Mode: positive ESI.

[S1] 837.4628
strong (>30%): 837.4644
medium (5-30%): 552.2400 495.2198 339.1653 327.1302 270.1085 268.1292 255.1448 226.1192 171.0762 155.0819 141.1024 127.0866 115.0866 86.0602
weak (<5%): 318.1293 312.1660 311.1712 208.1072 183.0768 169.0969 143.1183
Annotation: Small ions: 171.0762 C7H11N2O3+, 155.0819 C7H11N2O2+, 143.1183 C7H15N2O+, 141.1024 C7H13N2O+, 127.0866 C6H11N2O+, 115.0866 C5H11N2O+, 86.0602 C4H8NO+. Retention 102 s.

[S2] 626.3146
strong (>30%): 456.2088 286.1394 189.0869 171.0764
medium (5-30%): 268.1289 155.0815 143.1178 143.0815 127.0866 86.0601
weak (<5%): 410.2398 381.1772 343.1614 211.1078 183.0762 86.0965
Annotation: Likely formula C27H43N7O10 ([M+H]+, ion C27H44N7O10+). (p = 0.86). Retention 98 s.
Annotated peaks: m/z 86.0601 C4H8NO+; m/z 127.0866 C6H11N2O+; m/z 143.0815 C6H11N2O2+; m/z 143.1178 C7H15N2O+; m/z 155.0815 C7H11N2O2+; m/z 171.0764 C7H11N2O3+; m/z 189.0869 C7H13N2O4+; m/z 268.1289 C12H18N3O4+; m/z 286.1394 C12H20N3O5+; m/z 456.2088 C19H30N5O8+

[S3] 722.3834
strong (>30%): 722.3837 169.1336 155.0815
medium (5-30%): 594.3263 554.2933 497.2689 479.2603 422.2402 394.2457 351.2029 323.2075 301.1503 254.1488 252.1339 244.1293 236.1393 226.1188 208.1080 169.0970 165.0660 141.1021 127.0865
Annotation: Likely formula C32H51N9O10 ([M+H]+, ion C32H52N9O10+). (p = 0.78). Retention 108 s.
Annotated peaks: m/z 127.0865 C6H11N2O+; m/z 141.1021 C7H13N2O+; m/z 155.0815 C7H11N2O2+; m/z 165.0660 C8H9N2O2+; m/z 169.0970 C8H13N2O2+; m/z 169.1336 C9H17N2O+; m/z 208.1080 C10H14N3O2+; m/z 226.1188 C10H16N3O3+; m/z 236.1393 C12H18N3O2+; m/z 244.1293 C10H18N3O4+; m/z 252.1339 C12H18N3O3+; m/z 254.1488 C10H18N6O2+•; m/z 497.2689 C17H37N8O9+; m/z 554.2933 C24H40N7O8+; m/z 722.3837 C32H52N9O10+ precursor

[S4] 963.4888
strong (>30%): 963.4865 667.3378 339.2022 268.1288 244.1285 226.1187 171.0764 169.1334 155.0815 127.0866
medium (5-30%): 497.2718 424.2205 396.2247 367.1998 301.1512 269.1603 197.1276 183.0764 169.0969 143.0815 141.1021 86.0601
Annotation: Ion formula probably C42H67N12O14+. (p = 0.53). Retention 108 s.
Annotated peaks: m/z 86.0601 C4H8NO+; m/z 127.0866 C6H11N2O+; m/z 141.1021 C7H13N2O+; m/z 143.0815 C6H11N2O2+; m/z 155.0815 C7H11N2O2+; m/z 169.0969 C8H13N2O2+; m/z 169.1334 C9H17N2O+; m/z 171.0764 C7H11N2O3+; m/z 183.0764 C8H11N2O3+; m/z 226.1187 C10H16N3O3+; m/z 244.1285 C10H18N3O4+; m/z 268.1288 C12H18N3O4+; m/z 367.1998 C18H23N8O+; m/z 963.4865 C42H67N12O14+ precursor

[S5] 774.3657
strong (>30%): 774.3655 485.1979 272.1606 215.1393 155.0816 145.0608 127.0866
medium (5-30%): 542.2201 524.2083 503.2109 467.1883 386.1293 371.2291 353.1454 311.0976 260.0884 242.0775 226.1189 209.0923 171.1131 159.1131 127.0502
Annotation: Small ions: 171.1131 C8H15N2O2+, 159.1131 C7H15N2O2+, 155.0816 C7H11N2O2+, 145.0608 C5H9N2O3+, 127.0866 C6H11N2O+, 127.0502 C5H7N2O2+. Retention 109 s.

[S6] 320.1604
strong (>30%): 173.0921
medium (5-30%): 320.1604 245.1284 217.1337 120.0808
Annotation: Likely Phe-Pro-Gly, NC(Cc1ccccc1)C(=O)N1CCCC1C(=O)NCC(=O)O or a close isomer (C16H21N3O4, [M+H]+). Class: Carboxylic acids and derivatives. (p = 0.81). Retention 99 s.
Annotated peaks: m/z 120.0808 C8H10N+; m/z 173.0921 C7H13N2O3+; m/z 217.1337 C13H17N2O+; m/z 245.1284 C14H17N2O2+; m/z 320.1604 C16H22N3O4+ precursor
Candidates for C16H21N3O4 [M+H]+, with the chance of each: 0.81 Phe-Pro-Gly, NC(Cc1ccccc1)C(=O)N1CCCC1C(=O)NCC(=O)O; 0.19 something else

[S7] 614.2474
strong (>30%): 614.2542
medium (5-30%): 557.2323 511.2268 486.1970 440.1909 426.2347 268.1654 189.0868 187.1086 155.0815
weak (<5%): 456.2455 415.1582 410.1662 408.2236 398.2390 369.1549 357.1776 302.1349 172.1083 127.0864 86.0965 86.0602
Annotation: Small ions: 172.1083 C7H14N3O2+, 155.0815 C7H11N2O2+, 127.0864 C6H11N2O+, 86.0965 C5H12N+, 86.0602 C4H8NO+. Retention 104 s.

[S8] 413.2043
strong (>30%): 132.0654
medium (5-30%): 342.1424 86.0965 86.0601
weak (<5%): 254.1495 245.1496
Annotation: Likely formula C18H28N4O7 ([M+H]+, ion C18H29N4O7+). (p = 0.76). Retention 109 s.
Annotated peaks: m/z 86.0601 C4H8NO+; m/z 86.0965 C5H12N+; m/z 132.0654 C5H10NO3+

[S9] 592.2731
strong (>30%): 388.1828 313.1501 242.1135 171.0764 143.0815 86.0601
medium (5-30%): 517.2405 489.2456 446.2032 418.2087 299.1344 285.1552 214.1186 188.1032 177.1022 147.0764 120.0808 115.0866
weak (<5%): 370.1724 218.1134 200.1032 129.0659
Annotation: Likely formula C26H37N7O9 ([M+H]+, ion C26H38N7O9+). (p = 0.82). Retention 98 s.
Annotated peaks: m/z 86.0601 C4H8NO+; m/z 115.0866 C5H11N2O+; m/z 120.0808 C8H10N+; m/z 143.0815 C6H11N2O2+; m/z 147.0764 C5H11N2O3+; m/z 171.0764 C7H11N2O3+; m/z 177.1022 C10H13N2O+; m/z 188.1032 C7H14N3O3+; m/z 200.1032 C8H14N3O3+; m/z 214.1186 C9H16N3O3+; m/z 218.1134 C8H16N3O4+; m/z 242.1135 C10H16N3O4+; m/z 370.1724 C15H24N5O6+; m/z 388.1828 C15H26N5O7+; m/z 446.2032 C21H28N5O6+; m/z 489.2456 C23H33N6O6+; m/z 517.2405 C24H33N6O7+
Candidates for C26H37N7O9 [M+H]+, with the chance of each: 0.15 CC(NC(=O)CNC(=O)C1CC(O)CN1C(=O)C(Cc1ccccc1)NC(=O)CN)C(=O)NC(C)C(=O)NCC(=O)O (in silico); 0.85 something else

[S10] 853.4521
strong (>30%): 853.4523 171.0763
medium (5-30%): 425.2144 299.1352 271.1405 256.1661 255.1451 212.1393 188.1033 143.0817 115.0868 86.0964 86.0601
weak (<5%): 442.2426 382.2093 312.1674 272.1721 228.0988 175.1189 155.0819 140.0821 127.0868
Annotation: Ion formula probably C36H61N12O12+. (p = 0.63). Retention 97 s.
Annotated peaks: m/z 86.0601 C4H8NO+; m/z 86.0964 C5H12N+; m/z 115.0868 C5H11N2O+; m/z 127.0868 C6H11N2O+; m/z 140.0821 C6H10N3O+; m/z 143.0817 C6H11N2O2+; m/z 155.0819 C7H11N2O2+; m/z 171.0763 C7H11N2O3+; m/z 175.1189 C6H15N4O2+; m/z 188.1033 C7H14N3O3+; m/z 212.1393 C10H18N3O2+; m/z 255.1451 C11H19N4O3+; m/z 256.1661 C12H22N3O3+; m/z 271.1405 C11H19N4O4+; m/z 272.1721 C11H22N5O3+; m/z 299.1352 C12H19N4O5+; m/z 853.4523 C36H61N12O12+ precursor

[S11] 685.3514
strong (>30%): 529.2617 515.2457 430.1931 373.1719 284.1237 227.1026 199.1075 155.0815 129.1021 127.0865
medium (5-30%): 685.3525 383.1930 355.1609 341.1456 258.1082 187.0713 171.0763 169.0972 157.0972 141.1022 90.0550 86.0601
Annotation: Ion formula probably C29H49N8O11+. (p = 0.67). Retention 109 s.
Annotated peaks: m/z 86.0601 C4H8NO+; m/z 90.0550 C3H8NO2+; m/z 127.0865 C6H11N2O+; m/z 129.1021 C6H13N2O+; m/z 141.1022 C7H13N2O+; m/z 155.0815 C7H11N2O2+; m/z 157.0972 C7H13N2O2+; m/z 169.0972 C8H13N2O2+; m/z 171.0763 C7H11N2O3+; m/z 187.0713 C7H11N2O4+; m/z 199.1075 C9H15N2O3+; m/z 227.1026 C10H15N2O4+; m/z 258.1082 C10H16N3O5+; m/z 284.1237 C12H18N3O5+; m/z 430.1931 C17H28N5O8+; m/z 515.2457 C21H35N6O9+; m/z 529.2617 C22H37N6O9+; m/z 685.3525 C29H49N8O11+ precursor

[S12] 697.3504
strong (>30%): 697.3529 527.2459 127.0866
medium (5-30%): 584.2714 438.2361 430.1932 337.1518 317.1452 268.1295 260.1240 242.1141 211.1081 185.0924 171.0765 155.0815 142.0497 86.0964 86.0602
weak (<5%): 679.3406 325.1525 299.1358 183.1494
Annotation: Likely formula C30H48N8O11 ([M+H]+, ion C30H49N8O11+). Class: Polypeptides. (p = 0.81). Retention 99 s.
Annotated peaks: m/z 86.0602 C4H8NO+; m/z 86.0964 C5H12N+; m/z 127.0866 C6H11N2O+; m/z 142.0497 C6H8NO3+; m/z 155.0815 C7H11N2O2+; m/z 171.0765 C7H11N2O3+; m/z 183.1494 C10H19N2O+; m/z 185.0924 C8H13N2O3+; m/z 211.1081 C10H15N2O3+; m/z 260.1240 C10H18N3O5+; m/z 268.1295 C12H18N3O4+; m/z 430.1932 C17H28N5O8+; m/z 438.2361 C20H32N5O6+; m/z 527.2459 C22H35N6O9+; m/z 584.2714 C29H38N5O8+; m/z 697.3529 C30H49N8O11+ precursor

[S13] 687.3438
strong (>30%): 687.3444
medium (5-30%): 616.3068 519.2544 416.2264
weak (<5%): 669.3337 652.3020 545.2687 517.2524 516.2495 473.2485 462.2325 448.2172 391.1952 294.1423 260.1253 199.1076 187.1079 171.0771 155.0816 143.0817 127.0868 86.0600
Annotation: Likely formula C30H48N8O9 ([M+Na]+, ion C30H48N8NaO9+). Class: Polypeptides. (p = 0.78). Retention 107 s.
Annotated peaks: m/z 86.0600 C4H8NO+; m/z 127.0868 C6H11N2O+; m/z 143.0817 C6H11N2O2+; m/z 155.0816 C7H11N2O2+; m/z 171.0771 C7H11N2O3+; m/z 187.1079 C8H15N2O3+; m/z 199.1076 C9H15N2O3+; m/z 294.1423 C12H21N3NaO4+; m/z 616.3068 C27H43N7NaO8+; m/z 669.3337 C30H46N8NaO8+; m/z 687.3444 C30H48N8NaO9+ precursor

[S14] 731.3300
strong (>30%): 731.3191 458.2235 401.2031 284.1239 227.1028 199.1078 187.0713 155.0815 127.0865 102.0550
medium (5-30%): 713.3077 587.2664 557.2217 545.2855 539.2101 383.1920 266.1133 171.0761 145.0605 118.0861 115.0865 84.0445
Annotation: Small ions: 171.0761 C7H11N2O3+, 155.0815 C7H11N2O2+, 145.0605 C5H9N2O3+, 127.0865 C6H11N2O+, 118.0861 C5H12NO2+, 115.0865 C5H11N2O+, 102.0550 C4H8NO2+, 84.0445 C4H6NO+. Candidate ion formulas, none certain: C40H51N4O5S2+ (97% of fragment height). Retention 99 s.

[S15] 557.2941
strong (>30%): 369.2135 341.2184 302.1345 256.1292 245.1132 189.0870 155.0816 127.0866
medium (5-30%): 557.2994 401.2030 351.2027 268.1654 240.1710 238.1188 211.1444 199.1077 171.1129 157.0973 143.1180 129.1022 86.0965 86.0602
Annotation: Likely formula C24H40N6O9 ([M+H]+, ion C24H41N6O9+). Class: Polypeptides. A better scan would help confirm this. (p = 0.90). Retention 101 s.
Annotated peaks: m/z 86.0602 C4H8NO+; m/z 86.0965 C5H12N+; m/z 127.0866 C6H11N2O+; m/z 129.1022 C6H13N2O+; m/z 143.1180 C7H15N2O+; m/z 155.0816 C7H11N2O2+; m/z 157.0973 C7H13N2O2+; m/z 171.1129 C8H15N2O2+; m/z 189.0870 C7H13N2O4+; m/z 199.1077 C9H15N2O3+; m/z 211.1444 C11H19N2O2+; m/z 238.1188 C11H16N3O3+; m/z 240.1710 C12H22N3O2+; m/z 245.1132 C10H17N2O5+; m/z 256.1292 C11H18N3O4+; m/z 268.1654 C13H22N3O3+; m/z 302.1345 C12H20N3O6+; m/z 401.2030 C17H29N4O7+; m/z 557.2994 C24H41N6O9+ precursor
Candidates for C24H40N6O9 [M+H]+, with the chance of each: 0.12 CC(C)C(NC(=O)CN)C(=O)NC(C(=O)NCC(=O)N1CCCC1C(=O)NC(CCC(=O)O)C(=O)O)C(C)C (in silico); 0.03 CC(C)C(N)C(=O)NCC(=O)NC(C(=O)NCC(=O)N1CCCC1C(=O)NC(CCC(=O)O)C(=O)O)C(C)C (in silico); 0.85 something else

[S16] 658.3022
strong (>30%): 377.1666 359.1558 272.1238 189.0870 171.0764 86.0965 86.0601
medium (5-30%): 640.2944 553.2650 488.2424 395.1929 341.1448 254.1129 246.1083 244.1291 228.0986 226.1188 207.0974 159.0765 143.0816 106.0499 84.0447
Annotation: Ion formula probably C27H44N7O12+. The call may need more than this one scan. (p = 0.53). Retention 110 s.
Annotated peaks: m/z 84.0447 C4H6NO+; m/z 86.0601 C4H8NO+; m/z 86.0965 C5H12N+; m/z 106.0499 C3H8NO3+; m/z 143.0816 C6H11N2O2+; m/z 159.0765 C6H11N2O3+; m/z 171.0764 C7H11N2O3+; m/z 189.0870 C7H13N2O4+; m/z 207.0974 C7H15N2O5+; m/z 226.1188 C10H16N3O3+; m/z 244.1291 C10H18N3O4+; m/z 246.1083 C9H16N3O5+; m/z 254.1129 C11H16N3O4+; m/z 272.1238 C11H18N3O5+; m/z 640.2944 C27H42N7O11+

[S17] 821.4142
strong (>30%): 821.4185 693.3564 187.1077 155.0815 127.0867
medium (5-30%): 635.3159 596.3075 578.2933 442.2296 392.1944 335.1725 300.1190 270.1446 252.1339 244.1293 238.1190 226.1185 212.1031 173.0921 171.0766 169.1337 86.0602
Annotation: Likely formula C36H56N10O12 ([M+H]+, ion C36H57N10O12+). (p = 0.78). Retention 103 s.
Annotated peaks: m/z 86.0602 C4H8NO+; m/z 127.0867 C6H11N2O+; m/z 155.0815 C7H11N2O2+; m/z 169.1337 C9H17N2O+; m/z 171.0766 C7H11N2O3+; m/z 173.0921 C7H13N2O3+; m/z 187.1077 C8H15N2O3+; m/z 212.1031 C9H14N3O3+; m/z 226.1185 C10H16N3O3+; m/z 238.1190 C11H16N3O3+; m/z 244.1293 C10H18N3O4+; m/z 252.1339 C12H18N3O3+; m/z 270.1446 C12H20N3O4+; m/z 300.1190 C12H18N3O6+; m/z 693.3564 C31H49N8O10+; m/z 821.4185 C36H57N10O12+ precursor
Candidates for C36H56N10O12 [M+H]+, with the chance of each: 0.11 CC(N)C(=O)NCC(=O)N1CCCC1C(=O)N1CCCC1C(=O)NCC(=O)N1CCCC1C(=O)NC(C(=O)NCC(=O)N1CCCC1C(=O)NC(C)C(=O)O)C(C)O (in silico); 0.89 something else

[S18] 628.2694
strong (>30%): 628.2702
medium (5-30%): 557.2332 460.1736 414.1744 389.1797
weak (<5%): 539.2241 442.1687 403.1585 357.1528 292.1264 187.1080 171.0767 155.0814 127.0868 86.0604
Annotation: Ion formula probably C27H39N7NaO9+. (p = 0.61). Retention 104 s.
Annotated peaks: m/z 86.0604 C4H8NO+; m/z 155.0814 C7H11N2O2+; m/z 187.1080 C8H15N2O3+; m/z 557.2332 C24H34N6NaO8+; m/z 628.2702 C27H39N7NaO9+ precursor
Candidates for C27H39N7O9 [M+Na]+, with the chance of each: 0.16 CC(NC(=O)C1CCCN1C(=O)CNC(=O)C1CCCN1C(=O)C1CCCN1C(=O)CNC(=O)C1CCC(=O)N1)C(=O)O (in silico); 0.84 something else

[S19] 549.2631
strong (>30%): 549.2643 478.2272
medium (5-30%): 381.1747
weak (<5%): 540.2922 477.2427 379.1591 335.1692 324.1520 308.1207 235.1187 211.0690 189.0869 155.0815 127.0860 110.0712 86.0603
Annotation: Likely formula C23H38N6O8 ([M+Na]+, ion C23H38N6NaO8+). This ion alone may not settle the call. (p = 0.76). Retention 102 s.
Annotated peaks: m/z 86.0603 C4H8NO+; m/z 379.1591 C15H24N4NaO6+; m/z 381.1747 C15H26N4NaO6+; m/z 478.2272 C20H33N5NaO7+; m/z 549.2643 C23H38N6NaO8+ precursor

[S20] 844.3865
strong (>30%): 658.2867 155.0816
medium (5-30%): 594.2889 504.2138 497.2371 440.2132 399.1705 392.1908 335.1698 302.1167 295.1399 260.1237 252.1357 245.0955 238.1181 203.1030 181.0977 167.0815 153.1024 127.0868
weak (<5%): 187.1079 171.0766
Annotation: Small ions: 167.0815 C8H11N2O2+, 155.0816 C7H11N2O2+, 153.1024 C8H13N2O+, 127.0868 C6H11N2O+. Retention 101 s.

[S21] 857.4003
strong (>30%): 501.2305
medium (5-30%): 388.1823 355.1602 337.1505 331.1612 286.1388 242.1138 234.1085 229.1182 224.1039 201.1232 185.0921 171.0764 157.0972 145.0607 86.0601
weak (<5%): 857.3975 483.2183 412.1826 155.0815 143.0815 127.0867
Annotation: Likely formula C35H56N10O15 ([M+H]+, ion C35H57N10O15+). (p = 0.77). Retention 105 s.
Annotated peaks: m/z 86.0601 C4H8NO+; m/z 127.0867 C6H11N2O+; m/z 145.0607 C5H9N2O3+; m/z 155.0815 C7H11N2O2+; m/z 157.0972 C7H13N2O2+; m/z 171.0764 C7H11N2O3+; m/z 185.0921 C8H13N2O3+; m/z 201.1232 C9H17N2O3+; m/z 224.1039 C10H14N3O3+; m/z 229.1182 C10H17N2O4+; m/z 234.1085 C8H16N3O5+; m/z 242.1138 C10H16N3O4+; m/z 857.3975 C35H57N10O15+ precursor

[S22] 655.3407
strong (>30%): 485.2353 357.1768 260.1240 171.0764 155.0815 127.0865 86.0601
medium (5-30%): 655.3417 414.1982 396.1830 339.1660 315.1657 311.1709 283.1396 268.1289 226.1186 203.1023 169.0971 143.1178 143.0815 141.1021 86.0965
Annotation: Ion formula probably C28H47N8O10+. (p = 0.55). Retention 106 s.
Annotated peaks: m/z 86.0601 C4H8NO+; m/z 86.0965 C5H12N+; m/z 127.0865 C6H11N2O+; m/z 141.1021 C7H13N2O+; m/z 143.0815 C6H11N2O2+; m/z 143.1178 C7H15N2O+; m/z 155.0815 C7H11N2O2+; m/z 169.0971 C8H13N2O2+; m/z 171.0764 C7H11N2O3+; m/z 203.1023 C8H15N2O4+; m/z 226.1186 C10H16N3O3+; m/z 260.1240 C10H18N3O5+; m/z 268.1289 C12H18N3O4+; m/z 396.1830 C12H26N7O8+; m/z 414.1982 C17H28N5O7+; m/z 485.2353 C20H33N6O8+; m/z 655.3417 C28H47N8O10+ precursor

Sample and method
Species: Pseudomonas sp. 1606 and Bacillus
Instrument: Q Exactive
Preparation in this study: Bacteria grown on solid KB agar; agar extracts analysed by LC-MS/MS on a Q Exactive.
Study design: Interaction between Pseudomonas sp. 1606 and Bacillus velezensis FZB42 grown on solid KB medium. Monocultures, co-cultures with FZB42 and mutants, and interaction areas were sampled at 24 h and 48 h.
Time: 24 h
Strain: FZB42
Study: Pseud Bac interaction
Accession: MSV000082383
